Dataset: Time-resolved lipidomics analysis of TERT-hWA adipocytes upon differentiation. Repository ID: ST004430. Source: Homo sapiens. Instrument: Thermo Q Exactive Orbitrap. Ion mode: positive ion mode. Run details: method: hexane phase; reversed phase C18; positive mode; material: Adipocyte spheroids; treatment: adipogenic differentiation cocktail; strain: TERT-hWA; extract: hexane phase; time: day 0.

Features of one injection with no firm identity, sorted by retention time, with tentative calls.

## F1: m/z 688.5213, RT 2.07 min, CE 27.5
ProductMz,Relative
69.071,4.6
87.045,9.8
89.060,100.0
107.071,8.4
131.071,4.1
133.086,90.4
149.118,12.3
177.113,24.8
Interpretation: Likely formula C34H70O12 ([M+NH4]+, ion C34H74NO12+). Class: Organooxygen compounds.
Peaks: 69.071: C5H9+; 87.045: C4H7O2+; 89.060: C4H9O2+; 107.071: C4H11O3+; 131.071: C6H11O3+; 133.086: C6H13O3+; 149.118: C7H17O3+; 177.113: C8H17O4+
Structure candidates for C34H70O12 [M+NH4]+, most likely first: CCCCCCCCCCCCOCCOCCOCCOCCOCCOCCOCCOCCOCCOCCOCCO, p=36%; CCCCCCCCCCC(C)OCCOCCOCCOCCOCCOCCOCCOCCOCCOCCOCCO (in silico), p=4%; not listed, p=60%

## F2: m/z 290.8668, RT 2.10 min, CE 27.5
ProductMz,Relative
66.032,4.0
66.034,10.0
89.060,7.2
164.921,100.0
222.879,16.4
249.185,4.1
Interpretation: Reads as inorganic or metal-containing ion. The spectrum may be mixed.

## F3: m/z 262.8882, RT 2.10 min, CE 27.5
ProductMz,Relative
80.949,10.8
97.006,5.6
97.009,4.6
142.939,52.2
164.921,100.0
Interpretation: Reads as inorganic or metal-containing ion.

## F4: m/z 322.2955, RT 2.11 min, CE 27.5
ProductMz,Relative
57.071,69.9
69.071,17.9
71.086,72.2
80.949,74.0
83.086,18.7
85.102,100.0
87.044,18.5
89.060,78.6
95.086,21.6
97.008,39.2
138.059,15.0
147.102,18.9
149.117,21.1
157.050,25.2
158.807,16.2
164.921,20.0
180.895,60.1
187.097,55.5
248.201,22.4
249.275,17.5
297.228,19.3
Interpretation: Likely formula C17H36O4 ([M+NH4]+, ion C17H40NO4+). Class: Organooxygen compounds. The spectrum may be mixed.
Peaks: 57.071: C4H9+; 69.071: C5H9+; 71.086: C5H11+; 83.086: C6H11+; 85.102: C6H13+; 87.044: C4H7O2+; 95.086: C7H11+; 147.102: C7H15O3+; 149.117: C7H17O3+
Structure candidates for C17H36O4 [M+NH4]+, most likely first: 2-[2-(2-undecoxyethoxy)ethoxy]ethanol, CCCCCCCCCCCOCCOCCOCCO, p=24%; 2-[2-[2-(4-methyldecoxy)ethoxy]ethoxy]ethanol, CCCCCCC(C)CCCOCCOCCOCCO, p=9%; 2-[2-[2-(8-methyldecoxy)ethoxy]ethoxy]ethanol, CCC(C)CCCCCCCOCCOCCOCCO, p=5%; 2-[2-[2-(3-methyldecoxy)ethoxy]ethoxy]ethanol, CCCCCCCC(C)CCOCCOCCOCCO, p=4%; not listed, p=58%

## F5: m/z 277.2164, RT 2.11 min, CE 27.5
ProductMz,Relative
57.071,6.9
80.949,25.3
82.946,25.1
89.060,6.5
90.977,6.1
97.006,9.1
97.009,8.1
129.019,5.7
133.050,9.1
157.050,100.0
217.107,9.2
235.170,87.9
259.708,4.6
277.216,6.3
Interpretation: Composition C18H29O2+; not identified further. This scan alone may not settle the call. Much of the strong signal is not assigned to this ion. The spectrum may be mixed.

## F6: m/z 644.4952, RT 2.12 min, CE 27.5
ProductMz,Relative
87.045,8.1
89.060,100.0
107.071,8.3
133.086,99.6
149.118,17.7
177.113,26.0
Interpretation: Likely formula C32H66O11 ([M+NH4]+, ion C32H70NO11+). Class: Organooxygen compounds.
Peaks: 87.045: C4H7O2+; 89.060: C4H9O2+; 107.071: C4H11O3+; 133.086: C6H13O3+; 149.118: C7H17O3+; 177.113: C8H17O4+
Structure candidates for C32H66O11 [M+NH4]+, most likely first: CCCCCCCCCCCCOCCOCCOCCOCCOCCOCCOCCOCCOCCOCCO, p=37%; CC(C)CC(C)CC(CC(C)C)OCCOCCOCCOCCOCCOCCOCCOCCOCCOCCO, p=6%; CCCCCCCCCCC(C)OCCOCCOCCOCCOCCOCCOCCOCCOCCOCCO (in silico), p=4%; not listed, p=53%

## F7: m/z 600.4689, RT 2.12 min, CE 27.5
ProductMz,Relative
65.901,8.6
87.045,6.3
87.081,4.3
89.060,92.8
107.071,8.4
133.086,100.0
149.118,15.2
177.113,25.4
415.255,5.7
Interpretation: [M+NH4]+ of C30H62O10; probably Polidocanol, CCCCCCCCCCCCOCCOCCOCCOCCOCCOCCOCCOCCOCCO or a near isomer. Class: Organooxygen compounds.
Peaks: 87.045: C4H7O2+; 87.081: C5H11O+; 89.060: C4H9O2+; 107.071: C4H11O3+; 133.086: C6H13O3+; 149.118: C7H17O3+; 177.113: C8H17O4+; 415.255: C18H39O10+
Structure candidates for C30H62O10 [M+NH4]+, most likely first: Polidocanol, CCCCCCCCCCCCOCCOCCOCCOCCOCCOCCOCCOCCOCCO, p=85%; not listed, p=15%

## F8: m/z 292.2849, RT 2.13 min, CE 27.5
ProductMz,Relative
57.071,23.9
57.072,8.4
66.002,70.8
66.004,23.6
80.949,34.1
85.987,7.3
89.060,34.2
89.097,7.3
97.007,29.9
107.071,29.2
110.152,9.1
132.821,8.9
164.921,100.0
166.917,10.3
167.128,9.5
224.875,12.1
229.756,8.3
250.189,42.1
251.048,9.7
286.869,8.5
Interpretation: Composition C16H38NO3+; not identified further. This scan alone may not settle the call. Much of the strong signal is not assigned to this ion.
